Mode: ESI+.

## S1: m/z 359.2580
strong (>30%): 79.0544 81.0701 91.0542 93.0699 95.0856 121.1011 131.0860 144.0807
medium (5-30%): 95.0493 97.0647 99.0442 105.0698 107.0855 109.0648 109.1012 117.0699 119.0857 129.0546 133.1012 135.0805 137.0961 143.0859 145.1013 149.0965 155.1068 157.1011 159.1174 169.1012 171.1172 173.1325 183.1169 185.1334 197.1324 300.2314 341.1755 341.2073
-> Low-mass fragments fit 173.1325 C13H17+, 171.1172 C13H15+, 169.1012 C13H13+, 159.1174 C12H15+, 155.1068 C9H15O2+, 149.0965 C10H13O+, 144.0807 C10H10N+, 143.0859 C11H11+, 137.0961 C9H13O+, 135.0805 C9H11O+, 131.0860 C10H11+, 129.0546 C6H9O3+, 121.1011 C9H13+, 119.0857 C9H11+, 117.0699 C9H9+, 109.1012 C8H13+, 109.0648 C7H9O+, 107.0855 C8H11+, 105.0698 C8H9+, 99.0442 C5H7O2+, 97.0647 C6H9O+, 95.0856 C7H11+, 95.0493 C6H7O+, 93.0699 C7H9+, 91.0542 C7H7+, 81.0701 C6H9+, 79.0544 C6H7+. Often a marker: 91.0542 (benzyl or tropylium); isomers are possible. Observed at 9.9 min.

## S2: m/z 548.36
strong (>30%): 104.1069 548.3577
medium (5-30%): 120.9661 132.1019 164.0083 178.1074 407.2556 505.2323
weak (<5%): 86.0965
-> Low-mass fragments fit 132.1019 C6H14NO2+, 104.1069 C5H14NO+. Often a marker: 104.1069 (choline); isomers are possible. Observed at 9.9 min.

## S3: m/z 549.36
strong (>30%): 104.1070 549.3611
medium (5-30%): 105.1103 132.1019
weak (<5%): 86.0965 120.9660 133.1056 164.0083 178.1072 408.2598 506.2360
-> Low-mass fragments fit 132.1019 C6H14NO2+, 104.1070 C5H14NO+. Often a marker: 104.1070 (choline); isomers are possible. Observed at 9.9 min.

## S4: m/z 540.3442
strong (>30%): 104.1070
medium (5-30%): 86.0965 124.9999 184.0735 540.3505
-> Low-mass fragments fit 104.1070 C5H14NO+, 86.0965 C5H12N+. Often a marker: 104.1070 (choline); isomers are possible. Observed at 9.9 min.

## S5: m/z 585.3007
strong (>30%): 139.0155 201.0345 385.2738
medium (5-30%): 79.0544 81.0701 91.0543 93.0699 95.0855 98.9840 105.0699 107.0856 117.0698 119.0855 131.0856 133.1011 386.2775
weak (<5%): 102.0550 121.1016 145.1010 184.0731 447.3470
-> Tentative composition C29H47NO9P+. What was isolated is the M+1 isotope of that ion. Observed at 9.9 min.

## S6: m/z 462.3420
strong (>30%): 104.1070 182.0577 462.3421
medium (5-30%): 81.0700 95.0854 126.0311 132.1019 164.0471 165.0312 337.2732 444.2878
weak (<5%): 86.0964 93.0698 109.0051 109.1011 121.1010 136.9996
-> Low-mass fragments fit 132.1019 C6H14NO2+, 104.1070 C5H14NO+, 95.0854 C7H11+, 81.0700 C6H9+. Often a marker: 104.1070 (choline); isomers are possible. Observed at 9.9 min.

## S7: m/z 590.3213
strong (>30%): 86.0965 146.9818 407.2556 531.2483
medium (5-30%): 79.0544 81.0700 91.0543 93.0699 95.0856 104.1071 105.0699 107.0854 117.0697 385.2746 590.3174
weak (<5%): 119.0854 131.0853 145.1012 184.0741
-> Low-mass fragments fit 117.0697 C9H9+, 107.0854 C8H11+, 105.0699 C8H9+, 104.1071 C5H14NO+, 95.0856 C7H11+, 93.0699 C7H9+, 91.0543 C7H7+, 86.0965 C5H12N+, 81.0700 C6H9+, 79.0544 C6H7+. Observed at 10.0 min.

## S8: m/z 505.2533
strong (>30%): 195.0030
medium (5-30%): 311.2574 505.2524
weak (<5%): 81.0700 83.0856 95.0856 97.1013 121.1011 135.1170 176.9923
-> No confident match or formula. Observed at 10.0 min.

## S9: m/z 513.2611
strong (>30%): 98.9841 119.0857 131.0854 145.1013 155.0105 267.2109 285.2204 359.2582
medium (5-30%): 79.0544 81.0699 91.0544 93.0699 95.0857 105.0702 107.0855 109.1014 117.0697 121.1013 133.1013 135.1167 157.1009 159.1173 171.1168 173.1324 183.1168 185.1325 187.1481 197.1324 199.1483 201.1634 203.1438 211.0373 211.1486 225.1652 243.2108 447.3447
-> Low-mass fragments fit 173.1324 C13H17+, 171.1168 C13H15+, 159.1173 C12H15+, 135.1167 C10H15+, 131.0854 C10H11+, 121.1013 C9H13+, 119.0857 C9H11+, 117.0697 C9H9+, 109.1014 C8H13+, 107.0855 C8H11+, 105.0702 C8H9+, 95.0857 C7H11+, 93.0699 C7H9+, 91.0544 C7H7+, 81.0699 C6H9+, 79.0544 C6H7+. Often a marker: 91.0544 (benzyl or tropylium); isomers are possible. Observed at 10.0 min.

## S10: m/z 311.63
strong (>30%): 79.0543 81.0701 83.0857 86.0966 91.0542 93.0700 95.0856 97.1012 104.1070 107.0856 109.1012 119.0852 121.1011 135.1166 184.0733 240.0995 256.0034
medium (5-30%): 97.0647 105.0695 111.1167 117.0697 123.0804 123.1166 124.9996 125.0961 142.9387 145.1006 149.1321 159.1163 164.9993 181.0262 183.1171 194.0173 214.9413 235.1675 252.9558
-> Low-mass fragments fit 111.1167 C8H15+, 109.1012 C8H13+, 107.0856 C8H11+, 105.0695 C8H9+, 104.1070 C5H14NO+, 97.1012 C7H13+, 97.0647 C6H9O+, 95.0856 C7H11+, 93.0700 C7H9+, 91.0542 C7H7+, 86.0966 C5H12N+, 83.0857 C6H11+, 81.0701 C6H9+, 79.0543 C6H7+. Often a marker: 104.1070 (choline), 91.0542 (benzyl or tropylium); isomers are possible. Observed at 10.0 min.

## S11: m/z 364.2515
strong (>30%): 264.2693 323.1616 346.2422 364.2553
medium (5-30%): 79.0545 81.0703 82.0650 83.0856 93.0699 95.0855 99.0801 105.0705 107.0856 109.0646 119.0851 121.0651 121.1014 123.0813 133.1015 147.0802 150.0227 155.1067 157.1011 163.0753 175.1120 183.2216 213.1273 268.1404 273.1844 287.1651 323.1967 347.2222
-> Low-mass fragments fit 155.1067 C9H15O2+, 121.1014 C9H13+, 121.0651 C8H9O+, 119.0851 C9H11+, 109.0646 C7H9O+, 107.0856 C8H11+, 105.0705 C8H9+, 95.0855 C7H11+, 93.0699 C7H9+, 83.0856 C6H11+, 82.0650 C5H8N+, 81.0703 C6H9+, 79.0545 C6H7+. Observed at 10.0 min.

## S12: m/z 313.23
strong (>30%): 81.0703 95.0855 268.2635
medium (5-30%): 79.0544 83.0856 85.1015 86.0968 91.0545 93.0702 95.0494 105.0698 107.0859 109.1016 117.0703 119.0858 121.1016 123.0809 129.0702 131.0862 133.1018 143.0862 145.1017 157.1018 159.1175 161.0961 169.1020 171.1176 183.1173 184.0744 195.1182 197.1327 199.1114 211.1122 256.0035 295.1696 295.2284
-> Low-mass fragments fit 159.1175 C12H15+, 143.0862 C11H11+, 131.0862 C10H11+, 123.0809 C8H11O+, 121.1016 C9H13+, 109.1016 C8H13+, 107.0859 C8H11+, 105.0698 C8H9+, 95.0855 C7H11+, 95.0494 C6H7O+, 93.0702 C7H9+, 91.0545 C7H7+, 86.0968 C5H12N+, 85.1015 C6H13+, 83.0856 C6H11+, 81.0703 C6H9+, 79.0544 C6H7+. Often a marker: 91.0545 (benzyl or tropylium); isomers are possible. Observed at 10.1 min.

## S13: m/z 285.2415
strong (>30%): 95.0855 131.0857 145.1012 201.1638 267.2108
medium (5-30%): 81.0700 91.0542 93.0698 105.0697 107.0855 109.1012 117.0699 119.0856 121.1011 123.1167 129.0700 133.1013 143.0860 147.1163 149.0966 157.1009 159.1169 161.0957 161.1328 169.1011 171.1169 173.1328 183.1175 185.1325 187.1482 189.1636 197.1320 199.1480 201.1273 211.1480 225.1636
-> Low-mass fragments fit 123.1167 C9H15+, 109.1012 C8H13+, 95.0855 C7H11+, 81.0700 C6H9+. Observed at 10.1 min.

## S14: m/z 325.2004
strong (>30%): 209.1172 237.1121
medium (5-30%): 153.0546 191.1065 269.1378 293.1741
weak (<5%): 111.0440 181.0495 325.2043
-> Low-mass fragments fit 153.0546 C8H9O3+. Observed at 10.1 min.

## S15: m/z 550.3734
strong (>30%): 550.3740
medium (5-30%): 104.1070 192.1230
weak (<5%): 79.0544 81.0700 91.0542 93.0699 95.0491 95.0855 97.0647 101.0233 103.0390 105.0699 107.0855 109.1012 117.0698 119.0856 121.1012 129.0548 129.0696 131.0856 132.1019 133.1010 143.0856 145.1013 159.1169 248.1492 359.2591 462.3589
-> Low-mass fragments fit 159.1169 C12H15+, 132.1019 C6H14NO2+, 131.0856 C10H11+, 129.0548 C6H9O3+, 121.1012 C9H13+, 119.0856 C9H11+, 117.0698 C9H9+, 107.0855 C8H11+, 105.0699 C8H9+, 104.1070 C5H14NO+, 103.0390 C4H7O3+, 95.0855 C7H11+, 95.0491 C6H7O+, 93.0699 C7H9+, 91.0542 C7H7+, 81.0700 C6H9+, 79.0544 C6H7+. Often a marker: 104.1070 (choline), 91.0542 (benzyl or tropylium); isomers are possible. Observed at 10.2 min.

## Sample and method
Source given for the study: environmental samples
Mass spectrometer: Q Exactive
Material: seawater dissolved organic matter
Latitude and longitude as deposited: 34.85 N, 121.60 W
Extract: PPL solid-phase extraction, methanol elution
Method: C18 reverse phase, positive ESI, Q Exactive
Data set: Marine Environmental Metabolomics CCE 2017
